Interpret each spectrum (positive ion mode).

Spectrum(spectrum_id="S1", selected_ion_mz=318.1913, z="1+", peakList={95.085: (8, "C7H11+"), 97.065: (39, "C6H9O+"), 99.044: (100, "C5H7O2+"), 101.060: (14, "C5H9O2+"), 109.065: (7, "C7H9O+"), 111.044: (4, "C6H7O2+"), 111.080: (8, "C7H11O+"), 113.060: (12, "C6H9O2+"), 115.076: (33, "C6H11O2+"), 123.081: (11, "C8H11O+"), 125.060: (5, "C7H9O2+"), 127.075: (4, "C7H11O2+"), 137.096: (5, "C9H13O+"), 141.091: (5, "C8H13O2+"), 142.098: 5, 145.050: (5, "C6H9O4+"), 157.086: (36, "C8H13O3+"), 169.086: (5, "C9H13O3+")})
Interpretation: Likely formula C15H24O6 ([M+NH4]+, ion C15H28NO6+). (p = 0.88). Observed at 8.2 min.
Candidates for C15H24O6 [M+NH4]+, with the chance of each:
0.11 CC=COC1C(C2COC(C)(C)O2)OC2OC(C)(C)OC21
0.89 something else

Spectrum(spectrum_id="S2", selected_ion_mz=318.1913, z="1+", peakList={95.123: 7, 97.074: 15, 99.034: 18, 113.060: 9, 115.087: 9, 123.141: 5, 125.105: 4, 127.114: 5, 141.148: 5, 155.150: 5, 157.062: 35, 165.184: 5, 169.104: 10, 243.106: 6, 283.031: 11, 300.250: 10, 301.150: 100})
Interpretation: Ion formula C15H28NO6+; adduct and structure open. A better scan would help confirm this. Observed at 8.2 min.

Spectrum(spectrum_id="S3", selected_ion_mz=392.2285, z="1+", peakList={95.085: (25, "C7H11+"), 97.065: (85, "C6H9O+"), 99.044: (100, "C5H7O2+"), 109.101: (37, "C8H13+"), 111.044: (20, "C6H7O2+"), 111.081: (36, "C7H11O+"), 113.060: (58, "C6H9O2+"), 115.075: (43, "C6H11O2+"), 121.101: (21, "C9H13+"), 123.080: (47, "C8H11O+"), 123.117: (29, "C9H15+"), 137.095: 22, 149.023: (26, "C8H5O3+"), 149.094: 19, 150.026: 19, 164.108: (28, "C10H14NO+"), 233.129: 15, 250.938: 16, 262.179: (22, "C16H24NO2+"), 292.718: 16, 297.228: 17, 374.231: 45, 387.282: 15})
Interpretation: Tentative composition C18H34NO8+. A better scan would help confirm this. (p = 0.71). Observed at 8.3 min.

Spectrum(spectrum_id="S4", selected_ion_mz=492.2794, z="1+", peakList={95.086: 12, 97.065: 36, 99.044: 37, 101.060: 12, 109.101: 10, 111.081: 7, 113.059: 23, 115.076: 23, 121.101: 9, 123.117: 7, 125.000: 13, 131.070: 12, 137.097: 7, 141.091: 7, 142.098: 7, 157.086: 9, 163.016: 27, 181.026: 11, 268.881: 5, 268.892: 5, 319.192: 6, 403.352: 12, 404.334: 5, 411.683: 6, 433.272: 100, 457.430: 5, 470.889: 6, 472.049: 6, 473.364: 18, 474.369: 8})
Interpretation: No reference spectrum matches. No formula scored well. Fragments with one fitting formula: 137.097 C9H13O+, 123.117 C9H15+, 121.101 C9H13+, 115.076 C6H11O2+, 111.081 C7H11O+, 109.101 C8H13+, 101.060 C5H9O2+, 95.086 C7H11+. Observed at 8.3 min.

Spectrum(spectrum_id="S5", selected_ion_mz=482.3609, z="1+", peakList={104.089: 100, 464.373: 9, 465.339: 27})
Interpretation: Tentative composition C24H53NO6P+. A better scan would help confirm this. Observed at 8.3 min.

Spectrum(spectrum_id="S6", selected_ion_mz=362.2176, z="1+", peakList={95.086: (5, "C7H11+"), 97.065: (29, "C6H9O+"), 99.044: (42, "C5H7O2+"), 101.059: (16, "C5H9O2+"), 111.081: (5, "C7H11O+"), 113.060: (22, "C6H9O2+"), 115.076: (9, "C6H11O2+"), 123.080: (11, "C8H11O+"), 131.070: (10, "C6H11O3+"), 132.138: 5, 157.086: (10, "C8H13O3+"), 219.177: 5, 300.759: 5, 303.218: (100, "C16H31O5+"), 303.705: 4, 321.227: 22})
Interpretation: Likely formula C17H28O7 ([M+NH4]+, ion C17H32NO7+). A better scan would help confirm this. (p = 0.74). Observed at 8.4 min.

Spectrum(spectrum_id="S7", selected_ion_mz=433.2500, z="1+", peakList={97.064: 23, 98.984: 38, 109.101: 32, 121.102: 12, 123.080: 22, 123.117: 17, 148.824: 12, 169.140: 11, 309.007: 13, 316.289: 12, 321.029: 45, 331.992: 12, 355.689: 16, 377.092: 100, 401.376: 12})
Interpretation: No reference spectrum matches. No formula scored well. Fragments with one fitting formula: 123.117 C9H15+, 121.102 C9H13+, 109.101 C8H13+. Observed at 8.4 min.

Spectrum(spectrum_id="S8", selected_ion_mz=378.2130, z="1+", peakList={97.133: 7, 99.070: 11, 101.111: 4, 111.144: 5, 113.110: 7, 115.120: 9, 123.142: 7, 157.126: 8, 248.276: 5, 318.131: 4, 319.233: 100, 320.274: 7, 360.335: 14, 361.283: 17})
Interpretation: Tentative composition C17H32NO8+. A better scan would help confirm this. Some main peaks are unassigned, so the spectrum may be mixed. Observed at 8.5 min.

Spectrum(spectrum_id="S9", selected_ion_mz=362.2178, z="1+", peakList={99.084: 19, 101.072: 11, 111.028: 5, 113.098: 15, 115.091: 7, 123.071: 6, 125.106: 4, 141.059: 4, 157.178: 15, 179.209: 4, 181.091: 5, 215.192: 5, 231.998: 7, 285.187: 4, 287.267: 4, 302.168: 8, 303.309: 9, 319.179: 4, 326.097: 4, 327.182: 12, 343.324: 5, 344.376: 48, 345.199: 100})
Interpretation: Tentative composition C17H32NO7+. A better scan would help confirm this. Observed at 8.6 min.

Spectrum(spectrum_id="S10", selected_ion_mz=318.1911, z="1+", peakList={95.086: (9, "C7H11+"), 97.065: (55, "C6H9O+"), 99.044: (100, "C5H7O2+"), 101.060: (16, "C5H9O2+"), 109.064: (5, "C7H9O+"), 111.044: (4, "C6H7O2+"), 111.080: (6, "C7H11O+"), 113.060: (16, "C6H9O2+"), 115.075: (38, "C6H11O2+"), 123.081: (10, "C8H11O+"), 125.060: (5, "C7H9O2+"), 137.096: (5, "C9H13O+"), 139.076: (5, "C8H11O2+"), 141.091: (10, "C8H13O2+"), 142.099: 4, 145.049: (8, "C6H9O4+"), 157.086: (43, "C8H13O3+"), 169.086: (9, "C9H13O3+")})
Interpretation: Likely formula C15H24O6 ([M+NH4]+, ion C15H28NO6+). (p = 0.87). Observed at 8.6 min.
Candidates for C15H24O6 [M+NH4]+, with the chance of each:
0.11 CC=COC1C(C2COC(C)(C)O2)OC2OC(C)(C)OC21
0.89 something else

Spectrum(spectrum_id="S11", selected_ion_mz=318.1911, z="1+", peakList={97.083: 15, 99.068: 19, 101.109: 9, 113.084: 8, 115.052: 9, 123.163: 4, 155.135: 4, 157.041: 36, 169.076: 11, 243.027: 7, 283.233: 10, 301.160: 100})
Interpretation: Tentative composition C15H28NO6+. A better scan would help confirm this. Some main peaks are unassigned, so the spectrum may be mixed. Observed at 8.6 min.

Spectrum(spectrum_id="S12", selected_ion_mz=392.2300, peakList={95.086: (31, "C7H11+"), 97.065: (81, "C6H9O+"), 99.044: (100, "C5H7O2+"), 101.060: (40, "C5H9O2+"), 109.101: (26, "C8H13+"), 113.060: (81, "C6H9O2+"), 115.075: (76, "C6H11O2+"), 123.081: (32, "C8H11O+"), 126.971: 20, 137.133: (24, "C10H17+"), 149.024: (27, "C8H5O3+"), 150.028: 27, 188.870: 23, 225.822: 21, 259.316: 18, 262.179: 31, 374.230: 38, 374.305: 34, 390.088: 19})
Interpretation: Tentative composition C18H34NO8+. A better scan would help confirm this. (p = 0.63). Observed at 8.6 min.

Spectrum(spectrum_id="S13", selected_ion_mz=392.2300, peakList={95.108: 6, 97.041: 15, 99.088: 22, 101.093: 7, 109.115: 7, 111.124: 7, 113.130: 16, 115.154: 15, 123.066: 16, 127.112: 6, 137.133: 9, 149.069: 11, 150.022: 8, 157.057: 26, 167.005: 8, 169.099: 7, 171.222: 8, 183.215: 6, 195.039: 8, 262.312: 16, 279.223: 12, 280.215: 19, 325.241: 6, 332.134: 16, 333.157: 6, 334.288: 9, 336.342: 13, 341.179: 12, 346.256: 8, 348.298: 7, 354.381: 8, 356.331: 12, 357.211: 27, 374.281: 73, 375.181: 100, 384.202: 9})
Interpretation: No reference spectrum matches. No formula scored well. Fragments with one fitting formula: 137.133 C10H17+, 127.112 C8H15O+, 97.041 C4H5N2O+. Observed at 8.6 min.

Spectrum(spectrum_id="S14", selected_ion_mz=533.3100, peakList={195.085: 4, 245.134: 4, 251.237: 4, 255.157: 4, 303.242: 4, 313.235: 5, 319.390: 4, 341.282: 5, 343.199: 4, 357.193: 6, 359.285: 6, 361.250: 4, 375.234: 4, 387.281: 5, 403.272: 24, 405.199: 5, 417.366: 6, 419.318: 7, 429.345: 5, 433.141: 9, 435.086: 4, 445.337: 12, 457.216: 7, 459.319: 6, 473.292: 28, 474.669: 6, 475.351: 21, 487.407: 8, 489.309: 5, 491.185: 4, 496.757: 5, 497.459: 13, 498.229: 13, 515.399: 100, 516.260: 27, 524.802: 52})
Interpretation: Tentative composition C28H46NaO8+. A better scan would help confirm this. Observed at 8.7 min.

Spectrum(spectrum_id="S15", selected_ion_mz=318.1913, z="1+", peakList={95.085: (5, "C7H11+"), 97.065: (42, "C6H9O+"), 99.044: (100, "C5H7O2+"), 101.060: (12, "C5H9O2+"), 111.044: (6, "C6H7O2+"), 111.081: (4, "C7H11O+"), 113.060: (17, "C6H9O2+"), 115.075: (37, "C6H11O2+"), 123.080: (9, "C8H11O+"), 125.060: (4, "C7H9O2+"), 127.075: (5, "C7H11O2+"), 137.096: (6, "C9H13O+"), 141.092: (6, "C8H13O2+"), 143.070: (4, "C7H11O3+"), 145.050: (5, "C6H9O4+"), 157.086: (39, "C8H13O3+"), 165.091: (4, "C10H13O2+"), 167.107: (4, "C10H15O2+"), 169.086: (7, "C9H13O3+")})
Interpretation: Likely formula C15H24O6 ([M+NH4]+, ion C15H28NO6+). (p = 0.87). Observed at 8.7 min.
Candidates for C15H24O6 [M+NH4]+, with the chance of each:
0.11 CC=COC1C(C2COC(C)(C)O2)OC2OC(C)(C)OC21
0.89 something else

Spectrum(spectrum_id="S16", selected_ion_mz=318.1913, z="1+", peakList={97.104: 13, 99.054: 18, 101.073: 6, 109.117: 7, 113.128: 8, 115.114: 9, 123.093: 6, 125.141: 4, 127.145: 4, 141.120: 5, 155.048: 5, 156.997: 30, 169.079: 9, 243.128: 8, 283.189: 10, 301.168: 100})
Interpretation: Tentative composition C15H28NO6+. A better scan would help confirm this. Observed at 8.7 min.

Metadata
Sample origin: Homo sapiens
MS platform: LTQ Velos ETD
Sample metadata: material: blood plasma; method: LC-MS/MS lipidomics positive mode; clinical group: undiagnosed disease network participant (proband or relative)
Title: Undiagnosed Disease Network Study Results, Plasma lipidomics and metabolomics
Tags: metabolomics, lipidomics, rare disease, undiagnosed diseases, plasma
